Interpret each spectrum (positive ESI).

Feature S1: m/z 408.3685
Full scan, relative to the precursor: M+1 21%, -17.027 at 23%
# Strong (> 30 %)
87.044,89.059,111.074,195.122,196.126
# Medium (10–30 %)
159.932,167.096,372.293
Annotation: Best ion formula, uncertain: C22H50NO5+. A better scan would help confirm this. It comes off at 459 s. CE 35.
Fragment ions: m/z 87.044 C4H7O2+; m/z 195.122 C8H19O5+
Chance of each structure for C22H46O5 [M+NH4]+: 0.26 2-[2-[2-(2-tetradecoxyethoxy)ethoxy]ethoxy]ethanol, CCCCCCCCCCCCCCOCCOCCOCCOCCO; 0.74 not listed

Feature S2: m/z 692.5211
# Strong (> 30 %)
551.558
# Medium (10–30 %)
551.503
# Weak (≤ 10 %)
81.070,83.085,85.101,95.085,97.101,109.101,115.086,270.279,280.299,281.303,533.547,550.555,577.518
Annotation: Composition C37H75NO8P+; not identified further. The spectrum may be mixed. It comes off at 460 s. CE 35.

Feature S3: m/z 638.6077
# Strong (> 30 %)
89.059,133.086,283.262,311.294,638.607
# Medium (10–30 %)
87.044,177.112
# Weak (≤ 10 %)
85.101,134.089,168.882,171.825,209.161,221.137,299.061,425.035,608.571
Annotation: Composition C40H80NO4+; not identified further. A better scan would help confirm this. The spectrum may be mixed. It comes off at 461 s. CE 35.
Fragment ions: m/z 85.101 C6H13+; m/z 87.044 C4H7O2+; m/z 283.262 C18H35O2+; m/z 311.294 C20H39O2+; m/z 638.607 precursor

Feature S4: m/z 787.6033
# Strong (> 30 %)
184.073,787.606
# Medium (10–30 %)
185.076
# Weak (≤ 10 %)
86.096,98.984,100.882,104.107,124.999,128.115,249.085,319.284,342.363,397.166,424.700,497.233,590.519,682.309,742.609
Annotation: Composition C44H85NO8P+; not identified further. Class: Glycerophospholipids. What was isolated is the M+1 isotope of that ion. It comes off at 461 s. CE 35.

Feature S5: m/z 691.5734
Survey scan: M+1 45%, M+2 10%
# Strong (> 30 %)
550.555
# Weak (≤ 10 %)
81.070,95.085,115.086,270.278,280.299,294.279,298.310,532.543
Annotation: Tentatively the lipid PE-Cer 36:0;O2 (C38H79N2O6P, [M+H]+). It comes off at 461 s. CE 35.
Fragment ions: m/z 532.543 C36H70NO+; m/z 550.555 C36H72NO2+

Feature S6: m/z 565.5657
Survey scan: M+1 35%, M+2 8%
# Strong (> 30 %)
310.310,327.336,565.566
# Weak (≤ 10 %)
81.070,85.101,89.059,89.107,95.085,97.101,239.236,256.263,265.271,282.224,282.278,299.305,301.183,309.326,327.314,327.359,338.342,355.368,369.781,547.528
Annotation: Tentatively N-[4-(hexadecanoylamino)butyl]hexadecanamide, CCCCCCCCCCCCCCCC(=O)NCCCCNC(=O)CCCCCCCCCCCCCCC or a related isomer (C36H72N2O2, [M+H]+). Class: Fatty Acyls. It comes off at 462 s. CE 35.
Fragment ions: m/z 282.278 C18H36NO+; m/z 309.326 C20H41N2+; m/z 310.310 C20H40NO+; m/z 327.336 C20H43N2O+; m/z 565.566 precursor
Chance of each structure for C36H72N2O2 [M+H]+: 0.69 N-[4-(hexadecanoylamino)butyl]hexadecanamide, CCCCCCCCCCCCCCCC(=O)NCCCCNC(=O)CCCCCCCCCCCCCCC; 0.04 N-[2-(hexadecanoylamino)ethyl]octadecanamide, CCCCCCCCCCCCCCCCCC(=O)NCCNC(=O)CCCCCCCCCCCCCCC; 0.27 not listed

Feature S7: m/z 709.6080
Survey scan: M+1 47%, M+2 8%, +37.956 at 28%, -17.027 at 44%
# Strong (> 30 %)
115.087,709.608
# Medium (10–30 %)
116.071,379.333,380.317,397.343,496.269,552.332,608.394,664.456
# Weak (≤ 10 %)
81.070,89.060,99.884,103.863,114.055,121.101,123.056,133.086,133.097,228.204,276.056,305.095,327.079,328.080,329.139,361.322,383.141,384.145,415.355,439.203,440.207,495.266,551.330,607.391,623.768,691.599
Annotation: By mass alone: 116.071 C5H10NO2+, 115.087 C5H11N2O+. It comes off at 462 s. CE 35.

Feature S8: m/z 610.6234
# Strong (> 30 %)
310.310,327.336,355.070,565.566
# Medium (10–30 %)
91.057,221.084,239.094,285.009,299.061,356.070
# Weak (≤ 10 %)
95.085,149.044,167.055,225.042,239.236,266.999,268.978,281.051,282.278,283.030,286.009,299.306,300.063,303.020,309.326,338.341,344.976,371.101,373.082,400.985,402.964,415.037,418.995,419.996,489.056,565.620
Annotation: Reads as siloxane background ion. A better scan would help confirm this. The spectrum may be mixed. It comes off at 462 s. CE 35.

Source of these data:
Sample origin: Homo sapiens
Instrument: Obitrap ID-X Tribrid
Sample metadata: clinical group: deceased body donor; time: 219 days post-mortem; material: tibial bone; method: reversed-phase C18, positive ESI, lipidomics; decomposition stage: Skeletonised
Dataset: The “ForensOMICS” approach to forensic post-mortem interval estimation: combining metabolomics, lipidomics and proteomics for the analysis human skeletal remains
